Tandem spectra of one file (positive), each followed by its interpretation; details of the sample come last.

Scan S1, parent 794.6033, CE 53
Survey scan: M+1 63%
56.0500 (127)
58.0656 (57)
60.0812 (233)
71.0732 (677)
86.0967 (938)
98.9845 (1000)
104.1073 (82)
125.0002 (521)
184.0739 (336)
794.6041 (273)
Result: Best ion formula, uncertain: C46H85NO7P+. Eluted at 8.3 min.
Peak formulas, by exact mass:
  794.6041 = precursor
  184.0739 = C5H15NO4P+
  125.0002 = C2H6O4P+
  104.1073 = C5H14NO+
  98.9845 = H4O4P+
  86.0967 = C5H12N+
  60.0812 = C3H10N+
  58.0656 = C3H8N+
  56.0500 = C3H6N+

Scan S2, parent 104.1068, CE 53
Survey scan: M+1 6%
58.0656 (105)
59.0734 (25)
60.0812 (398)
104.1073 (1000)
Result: [M]+ of C5H14NO; a weak lead is Choline, C[N+](C)(C)CCO or something close to it. Eluted at 8.3 min.
Structure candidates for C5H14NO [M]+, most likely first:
  Choline, C[N+](C)(C)CCO 0.47
  other 0.53
Peak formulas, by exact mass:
  104.1073 = precursor
  60.0812 = C3H10N+
  58.0656 = C3H8N+

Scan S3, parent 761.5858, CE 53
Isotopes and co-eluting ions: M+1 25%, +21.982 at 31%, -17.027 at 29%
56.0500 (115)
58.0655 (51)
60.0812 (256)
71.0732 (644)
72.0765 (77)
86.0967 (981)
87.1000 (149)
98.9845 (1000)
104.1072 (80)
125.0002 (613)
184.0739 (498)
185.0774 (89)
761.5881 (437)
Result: Formula: undetermined. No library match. Eluted at 8.4 min.

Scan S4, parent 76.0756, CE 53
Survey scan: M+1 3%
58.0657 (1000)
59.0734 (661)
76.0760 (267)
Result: Likely Trimethylamine N-oxide, C[N+](C)(C)[O-] (C3H9NO, [M+H]+). Eluted at 8.4 min.
Structure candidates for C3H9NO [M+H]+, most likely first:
  Trimethylamine N-oxide, C[N+](C)(C)[O-] 0.77
  other 0.23
Peak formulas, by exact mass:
  76.0760 = precursor
  58.0657 = C3H8N+

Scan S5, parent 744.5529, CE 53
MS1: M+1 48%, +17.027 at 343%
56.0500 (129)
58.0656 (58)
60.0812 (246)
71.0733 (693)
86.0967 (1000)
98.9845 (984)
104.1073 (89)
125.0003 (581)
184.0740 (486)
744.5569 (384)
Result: Best ion formula, uncertain: C41H79NO8P+. Eluted at 8.4 min.
Peak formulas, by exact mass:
  744.5569 = precursor
  184.0740 = C5H15NO4P+
  125.0003 = C2H6O4P+
  104.1073 = C5H14NO+
  98.9845 = H4O4P+
  86.0967 = C5H12N+
  60.0812 = C3H10N+
  58.0656 = C3H8N+
  56.0500 = C3H6N+

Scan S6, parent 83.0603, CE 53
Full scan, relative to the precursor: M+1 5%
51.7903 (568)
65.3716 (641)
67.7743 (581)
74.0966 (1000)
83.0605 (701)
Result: The ion is C4H7N2+. A better scan would help confirm this. Much of the strong signal is not assigned to this ion. Eluted at 8.4 min.

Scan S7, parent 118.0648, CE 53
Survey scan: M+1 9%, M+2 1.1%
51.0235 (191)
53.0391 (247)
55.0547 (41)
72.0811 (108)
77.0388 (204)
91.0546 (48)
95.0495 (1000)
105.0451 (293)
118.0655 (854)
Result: The ion is C8H8N+. Eluted at 8.4 min.

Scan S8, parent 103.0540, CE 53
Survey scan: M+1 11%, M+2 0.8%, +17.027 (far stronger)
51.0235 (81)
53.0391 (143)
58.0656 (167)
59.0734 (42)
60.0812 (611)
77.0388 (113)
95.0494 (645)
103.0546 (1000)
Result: The ion is C8H7+. May be an in-source fragment. Much of the strong signal is not assigned to this ion. Eluted at 8.4 min.

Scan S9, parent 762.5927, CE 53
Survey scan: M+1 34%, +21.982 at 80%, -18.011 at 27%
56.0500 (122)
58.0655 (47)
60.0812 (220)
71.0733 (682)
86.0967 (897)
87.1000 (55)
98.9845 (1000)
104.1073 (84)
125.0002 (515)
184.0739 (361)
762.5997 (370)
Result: Formula: undetermined. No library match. Eluted at 8.5 min.

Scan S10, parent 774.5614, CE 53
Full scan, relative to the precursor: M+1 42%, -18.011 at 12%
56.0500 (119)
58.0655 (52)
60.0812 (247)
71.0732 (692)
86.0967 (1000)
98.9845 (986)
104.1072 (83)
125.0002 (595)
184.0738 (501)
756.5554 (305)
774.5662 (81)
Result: Tentatively the lipid PC 34:2;O (C42H80NO9P, [M+H]+). Eluted at 8.5 min.
Peak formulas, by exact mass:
  774.5662 = precursor
  756.5554 = C42H79NO8P+
  184.0738 = C5H15NO4P+
  125.0002 = C2H6O4P+
  104.1072 = C5H14NO+
  98.9845 = H4O4P+
  86.0967 = C5H12N+
  60.0812 = C3H10N+
  58.0655 = C3H8N+
  56.0500 = C3H6N+

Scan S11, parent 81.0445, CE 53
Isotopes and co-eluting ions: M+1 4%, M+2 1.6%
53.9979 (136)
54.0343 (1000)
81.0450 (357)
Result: C4H5N2+; most likely C4H4N2 as [M+H]+. No structure assigned. Eluted at 8.5 min.
Structure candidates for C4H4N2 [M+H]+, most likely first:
  Pyrimidine, c1cncnc1 0.07
  Pyrazine, c1cnccn1 0.06
  other 0.87
Peak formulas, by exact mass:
  81.0450 = precursor
  54.0343 = C3H4N+

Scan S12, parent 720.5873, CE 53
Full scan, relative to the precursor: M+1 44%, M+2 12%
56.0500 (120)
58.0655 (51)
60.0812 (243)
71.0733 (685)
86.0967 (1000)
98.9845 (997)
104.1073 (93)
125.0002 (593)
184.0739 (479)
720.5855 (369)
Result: Formula candidates: C40H83NO7P+ 0.49. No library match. Eluted at 8.6 min.

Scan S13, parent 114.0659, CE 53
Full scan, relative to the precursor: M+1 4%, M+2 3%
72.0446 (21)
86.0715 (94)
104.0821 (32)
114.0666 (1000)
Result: Likely Creatinine, CN1CC(=O)NC1=N or a close isomer (C4H7N3O, [M+H]+). Eluted at 8.6 min.
Structure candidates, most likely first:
  Creatinine, CN1CC(=O)NC1=N as [M+H]+ 0.36
  Creatine, CN(CC(=O)O)C(=N)N as [M+H-H2O]+ 0.05
  other 0.59
Peak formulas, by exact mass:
  114.0666 = precursor
  86.0715 = C3H8N3+
  72.0446 = C3H6NO+

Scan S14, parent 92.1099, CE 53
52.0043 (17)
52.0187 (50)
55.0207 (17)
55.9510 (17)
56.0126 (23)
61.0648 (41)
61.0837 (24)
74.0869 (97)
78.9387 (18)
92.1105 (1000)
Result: Formula: undetermined. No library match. Eluted at 8.6 min.

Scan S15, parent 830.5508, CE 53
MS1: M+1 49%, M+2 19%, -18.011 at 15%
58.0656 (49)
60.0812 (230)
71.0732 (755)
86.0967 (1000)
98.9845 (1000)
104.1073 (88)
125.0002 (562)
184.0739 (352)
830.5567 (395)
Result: Formula: undetermined. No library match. Eluted at 8.6 min.

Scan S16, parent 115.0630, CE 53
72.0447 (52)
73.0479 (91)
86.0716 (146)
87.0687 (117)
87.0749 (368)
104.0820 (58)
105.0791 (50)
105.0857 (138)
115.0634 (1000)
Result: Losses from the precursor: CO to 87.0687. Formula: undetermined. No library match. The spectrum may be mixed. Eluted at 8.7 min.

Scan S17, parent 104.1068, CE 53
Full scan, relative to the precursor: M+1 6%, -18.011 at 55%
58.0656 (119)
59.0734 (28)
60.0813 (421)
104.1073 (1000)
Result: [M]+ of C5H14NO; a weak lead is Choline, C[N+](C)(C)CCO or something close to it. Likely class: Organonitrogen compounds. Eluted at 8.7 min.
Structure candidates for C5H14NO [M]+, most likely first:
  Choline, C[N+](C)(C)CCO 0.47
  other 0.53
Peak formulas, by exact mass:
  104.1073 = precursor
  60.0813 = C3H10N+
  58.0656 = C3H8N+

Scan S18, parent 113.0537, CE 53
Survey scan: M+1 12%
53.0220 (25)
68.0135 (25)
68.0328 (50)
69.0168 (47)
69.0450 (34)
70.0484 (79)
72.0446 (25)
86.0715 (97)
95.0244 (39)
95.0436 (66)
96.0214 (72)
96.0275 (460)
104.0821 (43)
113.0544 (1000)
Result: The ion is C4H6N3O+. The selected precursor is its M+1 isotope peak. Eluted at 8.7 min.

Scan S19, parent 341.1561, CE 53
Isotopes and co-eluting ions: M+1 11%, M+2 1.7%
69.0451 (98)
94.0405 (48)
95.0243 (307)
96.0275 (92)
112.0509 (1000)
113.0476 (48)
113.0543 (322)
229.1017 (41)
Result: Formula: undetermined. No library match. Eluted at 8.7 min.

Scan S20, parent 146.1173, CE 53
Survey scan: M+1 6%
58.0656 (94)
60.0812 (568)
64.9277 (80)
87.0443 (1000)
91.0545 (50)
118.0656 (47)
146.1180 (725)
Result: Tentatively Deoxycarnitine, C[N+](C)(C)CCCC(=O)O (C7H16NO2, [M]+). Eluted at 8.7 min.
Structure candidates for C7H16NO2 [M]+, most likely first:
  Deoxycarnitine, C[N+](C)(C)CCCC(=O)O 0.66
  Acetylcholine, CC(=O)OCC[N+](C)(C)C 0.16
  other 0.18
Peak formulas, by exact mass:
  146.1180 = precursor
  87.0443 = C4H7O2+
  60.0812 = C3H10N+
  58.0656 = C3H8N+

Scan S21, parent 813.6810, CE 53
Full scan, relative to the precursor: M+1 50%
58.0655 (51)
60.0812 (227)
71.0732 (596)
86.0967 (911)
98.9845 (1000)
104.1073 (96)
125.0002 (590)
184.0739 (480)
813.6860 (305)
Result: [M+H]+ of SM 42:2;O2, C47H93N2O6P. A better scan would help confirm this. Eluted at 8.8 min.
Peak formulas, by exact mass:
  813.6860 = precursor
  184.0739 = C5H15NO4P+
  125.0002 = C2H6O4P+
  104.1073 = C5H14NO+
  98.9845 = H4O4P+
  86.0967 = C5H12N+
  60.0812 = C3H10N+
  58.0655 = C3H8N+

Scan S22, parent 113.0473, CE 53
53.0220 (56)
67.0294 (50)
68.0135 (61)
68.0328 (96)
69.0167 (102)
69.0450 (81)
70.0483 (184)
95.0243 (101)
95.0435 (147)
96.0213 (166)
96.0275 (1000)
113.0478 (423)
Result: Formula: undetermined. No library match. The spectrum may be mixed. Eluted at 8.8 min.

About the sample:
Source: Rattus norvegicus
Instrument: Thermo Q Exactive Orbitrap
Study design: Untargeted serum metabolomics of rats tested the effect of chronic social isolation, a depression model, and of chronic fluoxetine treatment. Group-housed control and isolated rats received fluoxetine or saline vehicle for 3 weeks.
Sample metadata: health: control (group housed); material: serum; time: 3 weeks treatment; treatment: vehicle (saline); chromatography: HILIC; SeQuant ZIC-HILIC (150 x 2.1mm,5um)
Title: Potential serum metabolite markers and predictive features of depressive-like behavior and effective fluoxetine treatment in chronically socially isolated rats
